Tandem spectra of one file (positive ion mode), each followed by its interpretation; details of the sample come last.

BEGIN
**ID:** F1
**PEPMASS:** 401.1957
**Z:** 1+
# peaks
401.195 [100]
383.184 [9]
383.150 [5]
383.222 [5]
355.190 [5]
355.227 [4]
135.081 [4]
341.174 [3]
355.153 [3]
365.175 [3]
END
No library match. Formula: undetermined. Mass differences fit 2 H2O to 365.175. Small ions: 135.081 C9H11O+. It comes off at 9.9 min.

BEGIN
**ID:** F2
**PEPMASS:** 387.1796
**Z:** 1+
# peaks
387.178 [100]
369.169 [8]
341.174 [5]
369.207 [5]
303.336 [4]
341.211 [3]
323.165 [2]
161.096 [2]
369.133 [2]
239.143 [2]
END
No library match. Formula: undetermined. Mass differences fit H2O to 369.169, CH2O2 + H2O to 323.165. It comes off at 9.7 min.

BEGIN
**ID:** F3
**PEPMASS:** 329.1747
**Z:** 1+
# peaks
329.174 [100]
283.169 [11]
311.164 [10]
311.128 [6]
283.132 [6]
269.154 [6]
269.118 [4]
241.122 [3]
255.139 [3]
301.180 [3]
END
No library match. Formula: undetermined. Mass differences fit H2O to 311.164, CO to 301.180, CH2O2 to 283.169, C2H4O2 to 269.154. It comes off at 9.9 min.

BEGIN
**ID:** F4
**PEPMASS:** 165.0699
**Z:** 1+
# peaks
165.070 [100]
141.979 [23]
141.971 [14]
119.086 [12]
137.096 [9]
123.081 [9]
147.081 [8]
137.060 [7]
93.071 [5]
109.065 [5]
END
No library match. Formula: undetermined. It comes off at 9.7 min.

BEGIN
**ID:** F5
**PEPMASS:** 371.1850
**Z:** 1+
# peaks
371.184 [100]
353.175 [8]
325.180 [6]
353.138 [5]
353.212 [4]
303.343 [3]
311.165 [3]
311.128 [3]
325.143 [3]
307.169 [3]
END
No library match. Formula: undetermined. Mass differences fit C2H4O2 to 311.165. It comes off at 9.8 min.

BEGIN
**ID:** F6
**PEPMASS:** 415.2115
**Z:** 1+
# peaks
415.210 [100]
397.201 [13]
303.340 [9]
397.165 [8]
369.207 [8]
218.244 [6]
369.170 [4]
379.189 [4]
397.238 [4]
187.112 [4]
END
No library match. Formula: undetermined. Mass differences fit CH2O2 to 369.207, C2H6O to 369.170. It comes off at 9.7 min.

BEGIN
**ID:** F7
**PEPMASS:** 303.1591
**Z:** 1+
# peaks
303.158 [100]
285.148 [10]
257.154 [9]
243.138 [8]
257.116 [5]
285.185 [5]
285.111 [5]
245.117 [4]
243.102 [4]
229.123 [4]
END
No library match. Formula: undetermined. Mass differences fit CH2O2 to 257.154, C2H4O2 to 243.138. It comes off at 9.8 min.

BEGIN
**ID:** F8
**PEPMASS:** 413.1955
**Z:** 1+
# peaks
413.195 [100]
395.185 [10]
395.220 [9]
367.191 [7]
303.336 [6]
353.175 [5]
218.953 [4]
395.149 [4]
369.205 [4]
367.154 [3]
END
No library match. Formula: undetermined. Mass differences fit H2O to 395.185, CH2O2 to 367.191, C2H6O to 367.154, C2H4O2 to 353.175. It comes off at 9.8 min.

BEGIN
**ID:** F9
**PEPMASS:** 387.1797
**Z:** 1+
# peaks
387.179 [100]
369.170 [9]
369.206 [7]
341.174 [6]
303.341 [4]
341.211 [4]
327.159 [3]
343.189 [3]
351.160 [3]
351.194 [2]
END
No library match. Formula: undetermined. Mass differences fit H2O to 369.170, 2 H2O to 351.160, C2H4O2 to 327.159. It comes off at 9.9 min.

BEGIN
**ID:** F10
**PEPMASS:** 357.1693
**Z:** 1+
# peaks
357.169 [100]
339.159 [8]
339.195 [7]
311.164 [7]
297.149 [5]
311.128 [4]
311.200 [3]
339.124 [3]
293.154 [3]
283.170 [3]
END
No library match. Formula: undetermined. Mass differences fit CH2O2 to 311.164, C2H6O to 311.128, C2H4O2 to 297.149, CH2O2 + H2O to 293.154. It comes off at 9.6 min.

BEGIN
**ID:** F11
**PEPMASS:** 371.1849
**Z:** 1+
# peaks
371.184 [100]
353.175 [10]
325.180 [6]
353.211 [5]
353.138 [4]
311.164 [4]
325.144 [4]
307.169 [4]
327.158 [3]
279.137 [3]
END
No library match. Formula: undetermined. Mass differences fit H2O to 353.175, CH2O2 to 325.180, C2H6O to 325.144, C2H4O2 to 311.164. It comes off at 9.7 min.

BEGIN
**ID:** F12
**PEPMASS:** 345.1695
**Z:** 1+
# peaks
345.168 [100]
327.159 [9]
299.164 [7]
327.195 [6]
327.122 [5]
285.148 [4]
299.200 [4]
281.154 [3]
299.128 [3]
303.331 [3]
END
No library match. Formula: undetermined. Mass differences fit C2H4O2 to 285.148, CH2O2 + H2O to 281.154. It comes off at 9.7 min.

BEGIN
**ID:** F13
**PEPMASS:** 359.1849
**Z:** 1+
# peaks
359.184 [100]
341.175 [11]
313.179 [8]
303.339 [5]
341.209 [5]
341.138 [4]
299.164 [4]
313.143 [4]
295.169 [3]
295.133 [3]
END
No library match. Formula: undetermined. Mass differences fit C2H4O2 to 299.164, CH2O2 + H2O to 295.169. It comes off at 9.9 min.

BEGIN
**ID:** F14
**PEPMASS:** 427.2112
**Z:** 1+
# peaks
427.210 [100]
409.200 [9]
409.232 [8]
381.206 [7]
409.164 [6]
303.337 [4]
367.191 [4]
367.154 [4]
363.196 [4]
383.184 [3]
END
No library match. Formula: undetermined. Mass differences fit CH2O2 to 381.206, C2H4O2 to 367.191, CH2O2 + H2O to 363.196. It comes off at 9.7 min.

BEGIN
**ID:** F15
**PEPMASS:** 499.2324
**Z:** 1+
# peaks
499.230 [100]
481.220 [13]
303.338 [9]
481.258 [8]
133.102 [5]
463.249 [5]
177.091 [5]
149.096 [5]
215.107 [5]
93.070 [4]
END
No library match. Formula: undetermined. Small ions: 133.102 C10H13+, 93.070 C7H9+. It comes off at 9.9 min.

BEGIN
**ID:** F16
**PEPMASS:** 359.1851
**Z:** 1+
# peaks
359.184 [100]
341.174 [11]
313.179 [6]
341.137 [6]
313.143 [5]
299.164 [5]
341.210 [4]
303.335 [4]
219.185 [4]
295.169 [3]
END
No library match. Formula: undetermined. It comes off at 9.7 min.

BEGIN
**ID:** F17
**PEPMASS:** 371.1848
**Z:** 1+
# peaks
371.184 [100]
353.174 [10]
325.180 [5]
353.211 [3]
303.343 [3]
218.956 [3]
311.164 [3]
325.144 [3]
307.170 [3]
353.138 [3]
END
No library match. Formula: undetermined. Mass differences fit CH2O2 to 325.180, C2H6O to 325.144, C2H4O2 to 311.164, CH2O2 + H2O to 307.170. It comes off at 9.9 min.

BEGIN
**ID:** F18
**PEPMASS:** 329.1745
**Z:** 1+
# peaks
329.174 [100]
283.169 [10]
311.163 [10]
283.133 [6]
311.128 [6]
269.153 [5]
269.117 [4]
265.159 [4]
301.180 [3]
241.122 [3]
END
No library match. Formula: undetermined. Mass differences fit CH2O2 to 283.169, C2H6O to 283.133, C2H4O2 to 269.153, CH2O2 + H2O to 265.159. It comes off at 9.7 min.

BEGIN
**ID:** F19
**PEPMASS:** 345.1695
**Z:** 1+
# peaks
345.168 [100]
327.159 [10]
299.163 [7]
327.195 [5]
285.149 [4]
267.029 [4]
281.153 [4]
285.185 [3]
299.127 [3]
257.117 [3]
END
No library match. Formula: undetermined. Mass differences fit C2H4O2 to 285.149. It comes off at 10.0 min.

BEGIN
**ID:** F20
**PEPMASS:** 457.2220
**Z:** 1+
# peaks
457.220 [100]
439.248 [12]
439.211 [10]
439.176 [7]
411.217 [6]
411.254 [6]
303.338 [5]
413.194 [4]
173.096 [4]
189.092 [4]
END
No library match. Formula: undetermined. Mass differences fit CH2O2 to 411.217. It comes off at 9.8 min.

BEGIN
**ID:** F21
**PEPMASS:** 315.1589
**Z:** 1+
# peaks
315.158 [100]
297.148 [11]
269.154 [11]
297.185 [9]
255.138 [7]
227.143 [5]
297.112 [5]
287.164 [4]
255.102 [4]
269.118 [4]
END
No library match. Formula: undetermined. Mass differences fit CO to 287.164, CH2O2 to 269.154, C2H6O to 269.118, C2H4O2 to 255.138. It comes off at 9.8 min.

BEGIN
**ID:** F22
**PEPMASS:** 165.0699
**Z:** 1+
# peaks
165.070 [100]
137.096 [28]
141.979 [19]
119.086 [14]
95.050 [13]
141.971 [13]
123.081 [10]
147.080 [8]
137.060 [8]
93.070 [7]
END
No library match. Formula: undetermined. It comes off at 9.8 min.

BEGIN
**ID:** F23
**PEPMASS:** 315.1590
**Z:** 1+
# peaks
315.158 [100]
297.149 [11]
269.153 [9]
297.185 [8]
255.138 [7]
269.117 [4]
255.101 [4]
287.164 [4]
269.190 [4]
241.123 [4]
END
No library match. Formula: undetermined. Mass differences fit H2O to 297.149, CH2O2 to 269.153, C2H6O to 269.117. It comes off at 9.7 min.

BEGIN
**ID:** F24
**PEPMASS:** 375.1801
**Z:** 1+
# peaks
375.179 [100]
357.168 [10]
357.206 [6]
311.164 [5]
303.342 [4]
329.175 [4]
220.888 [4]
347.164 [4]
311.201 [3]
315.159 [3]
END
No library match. Formula: undetermined. Mass differences fit C2H4O2 to 315.159. It comes off at 9.8 min.

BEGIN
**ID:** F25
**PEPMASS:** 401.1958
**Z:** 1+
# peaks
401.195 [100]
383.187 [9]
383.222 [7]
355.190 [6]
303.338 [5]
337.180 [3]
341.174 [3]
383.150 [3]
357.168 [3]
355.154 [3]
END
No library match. Formula: undetermined. Mass differences fit H2O to 383.187. It comes off at 9.6 min.

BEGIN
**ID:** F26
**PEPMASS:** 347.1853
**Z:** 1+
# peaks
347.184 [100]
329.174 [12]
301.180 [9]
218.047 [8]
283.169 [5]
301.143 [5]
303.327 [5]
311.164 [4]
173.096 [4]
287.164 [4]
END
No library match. Formula: undetermined. Mass differences fit CH2O2 + H2O to 283.169. It comes off at 9.8 min.

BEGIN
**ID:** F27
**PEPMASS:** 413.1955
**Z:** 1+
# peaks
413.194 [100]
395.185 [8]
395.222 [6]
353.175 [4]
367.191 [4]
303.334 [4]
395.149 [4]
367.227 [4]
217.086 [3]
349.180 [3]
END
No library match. Formula: undetermined. Mass differences fit CH2O2 to 367.191, C2H4O2 to 353.175, CH2O2 + H2O to 349.180. It comes off at 9.9 min.

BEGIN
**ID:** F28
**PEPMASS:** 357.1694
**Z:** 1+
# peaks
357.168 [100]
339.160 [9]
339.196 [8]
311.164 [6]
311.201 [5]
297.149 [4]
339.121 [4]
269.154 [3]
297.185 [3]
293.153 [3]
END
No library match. Formula: undetermined. Mass differences fit H2O to 339.160, CH2O2 to 311.164, C2H4O2 to 297.149. It comes off at 9.8 min.

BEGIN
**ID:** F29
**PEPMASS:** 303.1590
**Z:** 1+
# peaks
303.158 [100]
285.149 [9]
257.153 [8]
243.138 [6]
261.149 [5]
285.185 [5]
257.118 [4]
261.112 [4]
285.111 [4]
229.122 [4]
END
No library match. Formula: undetermined. Mass differences fit H2O to 285.149, C2H2O to 261.149, CH2O2 to 257.153, C2H4O2 to 243.138. It comes off at 9.6 min.

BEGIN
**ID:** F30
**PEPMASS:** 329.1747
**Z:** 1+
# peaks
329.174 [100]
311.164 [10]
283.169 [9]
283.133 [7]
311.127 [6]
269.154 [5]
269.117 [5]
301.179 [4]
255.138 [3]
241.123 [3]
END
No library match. Formula: undetermined. Mass differences fit CH2O2 to 283.169, C2H4O2 to 269.154. It comes off at 9.8 min.

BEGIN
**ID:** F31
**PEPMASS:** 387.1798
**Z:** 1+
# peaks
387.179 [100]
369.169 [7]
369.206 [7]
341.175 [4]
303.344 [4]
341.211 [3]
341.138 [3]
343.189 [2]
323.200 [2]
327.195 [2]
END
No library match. Formula: undetermined. Mass differences fit CH2O2 to 341.175, C2H6O to 341.138. It comes off at 9.8 min.

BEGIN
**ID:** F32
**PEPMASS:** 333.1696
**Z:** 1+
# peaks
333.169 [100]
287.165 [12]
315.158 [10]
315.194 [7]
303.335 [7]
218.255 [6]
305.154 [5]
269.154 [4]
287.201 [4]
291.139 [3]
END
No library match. Formula: undetermined. Mass differences fit CH2O2 to 287.165, CH2O2 + H2O to 269.154. It comes off at 9.8 min.

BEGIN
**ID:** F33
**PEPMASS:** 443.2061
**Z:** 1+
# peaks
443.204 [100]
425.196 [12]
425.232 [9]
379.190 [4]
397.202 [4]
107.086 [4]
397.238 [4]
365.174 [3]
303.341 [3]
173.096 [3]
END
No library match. Formula: undetermined. Mass differences fit CH2O2 to 397.202. Small ions: 107.086 C8H11+. It comes off at 9.9 min.

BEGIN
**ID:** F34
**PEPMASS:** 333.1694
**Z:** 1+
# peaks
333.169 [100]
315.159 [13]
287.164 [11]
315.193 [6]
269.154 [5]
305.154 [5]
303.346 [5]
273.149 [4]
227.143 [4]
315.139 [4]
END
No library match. Formula: undetermined. Mass differences fit H2O to 315.159, CH2O2 to 287.164, C2H4O2 to 273.149, CH2O2 + H2O to 269.154. It comes off at 9.7 min.

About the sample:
Instrument: Orbitrap QExactive HF
Preparation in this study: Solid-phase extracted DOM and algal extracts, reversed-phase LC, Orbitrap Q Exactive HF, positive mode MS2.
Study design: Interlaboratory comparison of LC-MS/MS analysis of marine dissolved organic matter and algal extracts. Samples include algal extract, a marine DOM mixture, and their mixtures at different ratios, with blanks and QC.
Sample metadata: material: Suwannee River NOM reference standard; run type: standard
Dataset: DOM Interlab-LCMS 2021 - lab15
Keywords: DOM, Interlab Study
